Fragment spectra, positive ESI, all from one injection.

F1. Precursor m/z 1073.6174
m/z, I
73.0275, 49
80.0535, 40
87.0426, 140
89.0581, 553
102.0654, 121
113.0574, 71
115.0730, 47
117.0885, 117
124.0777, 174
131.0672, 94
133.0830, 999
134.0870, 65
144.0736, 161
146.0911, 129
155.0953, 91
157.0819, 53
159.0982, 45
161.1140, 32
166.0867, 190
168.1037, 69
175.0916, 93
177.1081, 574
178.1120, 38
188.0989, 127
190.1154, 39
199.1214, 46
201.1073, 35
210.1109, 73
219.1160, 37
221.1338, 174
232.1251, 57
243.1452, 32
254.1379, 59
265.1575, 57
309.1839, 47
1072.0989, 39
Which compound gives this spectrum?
Ion formula probably C48H97O25+. A better scan would help confirm this. Some main peaks are unassigned, so the spectrum may be mixed. Eluted at 336 s.

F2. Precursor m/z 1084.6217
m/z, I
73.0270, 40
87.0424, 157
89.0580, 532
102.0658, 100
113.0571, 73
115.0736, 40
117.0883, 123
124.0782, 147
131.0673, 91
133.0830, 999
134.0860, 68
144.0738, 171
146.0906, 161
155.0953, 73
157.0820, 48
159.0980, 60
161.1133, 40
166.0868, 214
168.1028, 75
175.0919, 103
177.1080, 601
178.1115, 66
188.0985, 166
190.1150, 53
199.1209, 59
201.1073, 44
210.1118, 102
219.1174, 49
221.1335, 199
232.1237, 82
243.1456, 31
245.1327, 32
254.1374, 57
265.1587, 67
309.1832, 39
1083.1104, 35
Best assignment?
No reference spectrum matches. Formula: undetermined. Low-mass fragments fit 89.0580 C4H9O2+, 87.0424 C4H7O2+. Commonly read as 89.0580 (polyethylene glycol unit), though other structures fit. Eluted at 337 s.

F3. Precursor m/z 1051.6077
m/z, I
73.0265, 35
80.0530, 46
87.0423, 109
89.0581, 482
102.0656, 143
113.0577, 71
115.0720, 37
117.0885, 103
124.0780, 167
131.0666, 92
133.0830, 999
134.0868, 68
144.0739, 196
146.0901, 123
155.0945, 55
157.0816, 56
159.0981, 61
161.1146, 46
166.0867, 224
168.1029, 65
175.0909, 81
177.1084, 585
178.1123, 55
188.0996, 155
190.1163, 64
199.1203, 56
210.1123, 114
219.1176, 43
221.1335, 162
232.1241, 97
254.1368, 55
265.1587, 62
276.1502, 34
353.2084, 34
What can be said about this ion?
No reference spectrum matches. Formula: undetermined. Low-mass fragments fit 146.0901 C5H12N3O2+, 89.0581 C4H9O2+, 87.0423 C4H7O2+. Commonly read as 89.0581 (polyethylene glycol unit), though other structures fit. Eluted at 337 s.

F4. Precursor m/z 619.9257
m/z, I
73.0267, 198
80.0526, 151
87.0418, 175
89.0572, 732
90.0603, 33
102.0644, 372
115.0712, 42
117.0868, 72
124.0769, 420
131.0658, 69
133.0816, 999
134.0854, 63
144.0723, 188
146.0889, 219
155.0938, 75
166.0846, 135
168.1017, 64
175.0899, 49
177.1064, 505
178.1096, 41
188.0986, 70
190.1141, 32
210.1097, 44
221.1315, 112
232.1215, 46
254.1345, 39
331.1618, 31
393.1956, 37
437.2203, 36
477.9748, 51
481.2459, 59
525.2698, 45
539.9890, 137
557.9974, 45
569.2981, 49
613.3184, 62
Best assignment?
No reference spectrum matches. Formula: undetermined. Low-mass fragments fit 124.0769 C7H10NO+, 87.0418 C4H7O2+, 73.0267 C3H5O2+. Eluted at 340 s.

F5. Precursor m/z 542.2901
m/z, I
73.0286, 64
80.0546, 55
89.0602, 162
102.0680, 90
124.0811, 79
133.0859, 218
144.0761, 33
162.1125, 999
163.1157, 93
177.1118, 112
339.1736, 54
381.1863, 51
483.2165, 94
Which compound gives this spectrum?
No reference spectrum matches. Formula: undetermined. Low-mass fragments fit 89.0602 C4H9O2+, 73.0286 C3H5O2+. Commonly read as 89.0602 (polyethylene glycol unit), though other structures fit. Eluted at 341 s.

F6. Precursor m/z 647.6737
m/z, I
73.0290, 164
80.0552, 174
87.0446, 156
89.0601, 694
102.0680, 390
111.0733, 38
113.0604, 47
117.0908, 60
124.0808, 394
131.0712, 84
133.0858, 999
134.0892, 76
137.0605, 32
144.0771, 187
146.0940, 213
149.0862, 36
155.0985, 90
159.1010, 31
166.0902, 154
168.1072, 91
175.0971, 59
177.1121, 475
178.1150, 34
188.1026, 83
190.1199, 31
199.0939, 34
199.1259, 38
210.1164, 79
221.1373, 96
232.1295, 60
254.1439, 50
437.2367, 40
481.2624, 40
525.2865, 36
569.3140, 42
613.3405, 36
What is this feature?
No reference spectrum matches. Formula: undetermined. Low-mass fragments fit 89.0601 C4H9O2+, 87.0446 C4H7O2+, 73.0290 C3H5O2+. Commonly read as 89.0601 (polyethylene glycol unit), though other structures fit. Eluted at 342 s.

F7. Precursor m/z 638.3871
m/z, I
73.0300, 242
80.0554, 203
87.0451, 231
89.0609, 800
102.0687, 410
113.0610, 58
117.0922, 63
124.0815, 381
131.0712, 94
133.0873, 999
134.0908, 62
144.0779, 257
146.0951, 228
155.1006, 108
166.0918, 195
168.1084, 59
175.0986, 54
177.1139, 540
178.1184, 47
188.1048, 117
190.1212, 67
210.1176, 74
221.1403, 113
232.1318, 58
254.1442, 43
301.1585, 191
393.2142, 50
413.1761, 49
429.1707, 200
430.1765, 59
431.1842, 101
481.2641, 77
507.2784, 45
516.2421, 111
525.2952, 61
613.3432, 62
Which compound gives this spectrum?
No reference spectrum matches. Formula: undetermined. Low-mass fragments fit 117.0922 C6H13O2+, 113.0610 C6H9O2+, 89.0609 C4H9O2+, 87.0451 C4H7O2+, 73.0300 C3H5O2+. Commonly read as 89.0609 (polyethylene glycol unit), though other structures fit. Eluted at 343 s.

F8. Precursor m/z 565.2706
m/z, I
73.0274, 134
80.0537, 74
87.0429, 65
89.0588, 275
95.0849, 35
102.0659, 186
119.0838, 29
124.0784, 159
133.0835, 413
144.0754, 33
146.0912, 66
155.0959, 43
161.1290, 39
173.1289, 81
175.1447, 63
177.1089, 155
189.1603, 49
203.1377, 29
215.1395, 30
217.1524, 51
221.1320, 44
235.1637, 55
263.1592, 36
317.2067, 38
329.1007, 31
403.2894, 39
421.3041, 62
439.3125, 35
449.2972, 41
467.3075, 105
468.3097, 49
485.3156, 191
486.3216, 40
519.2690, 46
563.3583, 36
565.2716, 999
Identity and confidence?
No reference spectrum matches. Formula: undetermined. Mass differences fit CH2O2 to 519.2690, SO3 to 485.3156. Low-mass fragments fit 89.0588 C4H9O2+, 87.0429 C4H7O2+, 73.0274 C3H5O2+. Commonly read as 89.0588 (polyethylene glycol unit), though other structures fit. Eluted at 348 s.

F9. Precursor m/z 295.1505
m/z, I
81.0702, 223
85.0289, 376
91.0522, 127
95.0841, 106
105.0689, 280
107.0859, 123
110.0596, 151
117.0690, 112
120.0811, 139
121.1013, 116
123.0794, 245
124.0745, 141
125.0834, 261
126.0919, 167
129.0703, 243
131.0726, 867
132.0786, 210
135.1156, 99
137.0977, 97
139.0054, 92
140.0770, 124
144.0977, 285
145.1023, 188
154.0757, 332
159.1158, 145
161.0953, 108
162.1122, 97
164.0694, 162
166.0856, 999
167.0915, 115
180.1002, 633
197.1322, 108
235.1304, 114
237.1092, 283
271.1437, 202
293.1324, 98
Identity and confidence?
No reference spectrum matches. Formula: undetermined. Mass differences fit C2H4O2 to 235.1304. Low-mass fragments fit 121.1013 C9H13+, 107.0859 C8H11+, 85.0289 C4H5O2+, 81.0702 C6H9+. Eluted at 350 s.

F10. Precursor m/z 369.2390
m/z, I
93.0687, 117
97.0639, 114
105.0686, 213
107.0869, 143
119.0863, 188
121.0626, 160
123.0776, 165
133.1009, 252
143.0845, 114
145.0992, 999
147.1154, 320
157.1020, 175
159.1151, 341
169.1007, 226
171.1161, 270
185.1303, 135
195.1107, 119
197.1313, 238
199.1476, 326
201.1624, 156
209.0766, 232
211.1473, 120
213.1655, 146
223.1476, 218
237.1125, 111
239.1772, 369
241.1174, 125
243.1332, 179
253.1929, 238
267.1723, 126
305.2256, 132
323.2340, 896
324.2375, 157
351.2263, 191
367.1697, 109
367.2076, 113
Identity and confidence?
Ion formula probably C24H33O3+. (p = 0.80). Eluted at 361 s.
Peaks: 93.0687: C7H9+; 97.0639: C6H9O+; 105.0686: C8H9+; 107.0869: C8H11+; 119.0863: C9H11+; 121.0626: C8H9O+; 133.1009: C10H13+; 143.0845: C11H11+; 145.0992: C11H13+; 147.1154: C11H15+; 157.1020: C12H13+; 159.1151: C12H15+; 169.1007: C13H13+; 171.1161: C13H15+; 185.1303: C14H17+; 197.1313: C15H17+; 199.1476: C15H19+; 201.1624: C15H21+; 211.1473: C16H19+; 213.1655: C16H21+; 223.1476: C17H19+; 239.1772: C18H23+; 253.1929: C19H25+; 267.1723: C19H23O+; 305.2256: C23H29+; 323.2340: C23H31O+; 351.2263: C24H31O2+

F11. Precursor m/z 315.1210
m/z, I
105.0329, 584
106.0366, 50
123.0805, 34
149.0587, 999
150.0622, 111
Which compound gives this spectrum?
Likely Diethylene glycol dibenzoate, O=C(OCCOCCOC(=O)c1ccccc1)c1ccccc1 (C18H18O5, [M+H]+). (p = 0.82). Eluted at 389 s.
Peaks: 105.0329: C7H5O+ benzoyl; 149.0587: C9H9O2+ (*CCOC(=O)c1ccccc1)
Structure candidates for C18H18O5 [M+H]+, most likely first: Diethylene glycol dibenzoate, O=C(OCCOCCOC(=O)c1ccccc1)c1ccccc1 (0.82); other (0.18)

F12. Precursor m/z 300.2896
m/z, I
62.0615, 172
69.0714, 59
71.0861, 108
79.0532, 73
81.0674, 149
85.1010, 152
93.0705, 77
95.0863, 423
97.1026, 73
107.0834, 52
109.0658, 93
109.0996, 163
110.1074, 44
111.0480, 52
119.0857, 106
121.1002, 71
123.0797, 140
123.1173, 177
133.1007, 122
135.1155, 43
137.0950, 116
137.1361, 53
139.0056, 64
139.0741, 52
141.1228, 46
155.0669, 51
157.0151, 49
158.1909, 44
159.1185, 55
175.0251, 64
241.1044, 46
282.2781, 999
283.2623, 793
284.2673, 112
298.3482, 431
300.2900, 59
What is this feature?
Likely Palmitoylethanolamide, CCCCCCCCCCCCCCCC(=O)NCCO or a close isomer (C18H37NO2, [M+H]+). Likely class: Organonitrogen compounds. (p = 0.82). Eluted at 475 s.
Peaks: 62.0615: C2H8NO+; 69.0714: C5H9+; 71.0861: C5H11+; 79.0532: C6H7+; 85.1010: C6H13+; 93.0705: C7H9+; 95.0863: C7H11+; 97.1026: C7H13+; 107.0834: C8H11+; 109.0658: C7H9O+; 109.0996: C8H13+; 119.0857: C9H11+; 121.1002: C9H13+; 123.1173: C9H15+; 133.1007: C10H13+; 135.1155: C10H15+; 137.0950: C9H13O+; 158.1909: C10H24N+; 282.2781: C18H36NO+; 283.2623: C18H35O2+; 300.2900: C18H38NO2+ precursor
Structure candidates for C18H37NO2 [M+H]+, most likely first: Palmitoylethanolamide, CCCCCCCCCCCCCCCC(=O)NCCO (0.39); N-(3-hydroxypropyl)pentadecanamide, CCCCCCCCCCCCCCC(=O)NCCCO (0.15); N-(2-hydroxypropyl)pentadecanamide, CCCCCCCCCCCCCCC(=O)NCC(C)O (0.08); other (0.38)

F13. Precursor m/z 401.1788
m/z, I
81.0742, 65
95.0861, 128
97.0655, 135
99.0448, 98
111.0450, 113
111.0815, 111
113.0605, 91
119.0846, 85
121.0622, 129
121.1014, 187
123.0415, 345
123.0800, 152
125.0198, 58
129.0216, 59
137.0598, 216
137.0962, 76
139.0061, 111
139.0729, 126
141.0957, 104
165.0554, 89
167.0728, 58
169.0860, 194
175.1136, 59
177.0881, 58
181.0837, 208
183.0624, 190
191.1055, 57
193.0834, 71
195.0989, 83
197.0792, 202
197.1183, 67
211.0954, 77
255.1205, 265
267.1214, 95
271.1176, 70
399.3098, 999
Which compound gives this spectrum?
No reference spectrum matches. Formula: undetermined. Mass differences fit C6H10O4 to 255.1205. Low-mass fragments fit 121.1014 C9H13+, 95.0861 C7H11+. Eluted at 483 s.

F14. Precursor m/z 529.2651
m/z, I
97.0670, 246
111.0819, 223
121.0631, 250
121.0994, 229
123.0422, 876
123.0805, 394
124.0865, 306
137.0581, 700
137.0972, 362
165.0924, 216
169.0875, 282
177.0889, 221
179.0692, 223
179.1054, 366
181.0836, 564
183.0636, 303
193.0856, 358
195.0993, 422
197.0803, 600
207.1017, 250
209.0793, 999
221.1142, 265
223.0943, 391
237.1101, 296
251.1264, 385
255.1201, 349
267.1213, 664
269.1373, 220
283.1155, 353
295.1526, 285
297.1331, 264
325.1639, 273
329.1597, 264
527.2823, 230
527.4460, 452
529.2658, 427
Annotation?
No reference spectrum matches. Candidate ion formulas, none certain: C26H41O11+ (score 0.13, explains 95%). Low-mass fragments fit 137.0972 C9H13O+, 111.0819 C7H11O+. Eluted at 612 s.

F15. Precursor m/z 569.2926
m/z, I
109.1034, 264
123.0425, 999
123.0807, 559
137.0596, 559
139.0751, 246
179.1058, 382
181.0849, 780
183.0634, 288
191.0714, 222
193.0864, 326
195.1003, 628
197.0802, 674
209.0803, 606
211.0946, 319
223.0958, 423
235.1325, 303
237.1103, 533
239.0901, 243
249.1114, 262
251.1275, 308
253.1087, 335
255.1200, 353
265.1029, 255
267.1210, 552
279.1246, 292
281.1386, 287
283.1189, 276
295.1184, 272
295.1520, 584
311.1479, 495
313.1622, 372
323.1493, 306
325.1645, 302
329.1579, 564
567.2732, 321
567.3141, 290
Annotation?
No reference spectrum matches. Candidate ion formulas, none certain: C29H45O11+ (score 0.21, explains 100%). Eluted at 613 s.

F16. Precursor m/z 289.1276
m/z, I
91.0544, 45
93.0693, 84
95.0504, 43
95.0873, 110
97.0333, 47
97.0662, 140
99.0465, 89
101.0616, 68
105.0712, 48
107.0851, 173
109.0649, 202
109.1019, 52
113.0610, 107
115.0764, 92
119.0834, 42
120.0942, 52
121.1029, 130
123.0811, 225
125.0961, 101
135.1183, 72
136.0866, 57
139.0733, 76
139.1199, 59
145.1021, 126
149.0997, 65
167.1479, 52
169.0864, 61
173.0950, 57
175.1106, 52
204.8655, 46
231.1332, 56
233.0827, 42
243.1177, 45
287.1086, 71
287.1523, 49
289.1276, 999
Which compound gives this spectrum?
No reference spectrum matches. Formula: undetermined. Mass differences fit C6H12O6 to 109.0649. Low-mass fragments fit 113.0610 C6H9O2+, 109.1019 C8H13+, 97.0662 C6H9O+, 95.0504 C6H7O+. Eluted at 625 s.

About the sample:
Sample origin: Homo sapiens
MS platform: maXis
Study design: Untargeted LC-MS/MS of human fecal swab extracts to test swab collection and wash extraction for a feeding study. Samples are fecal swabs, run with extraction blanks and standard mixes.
Sample: extract: 90% ethanol, resuspended in 50% methanol; method: C18 RP-UHPLC, positive ESI, Bruker maXis Impact HD; material: feces (swab extract)
Study: feeding study
Accession: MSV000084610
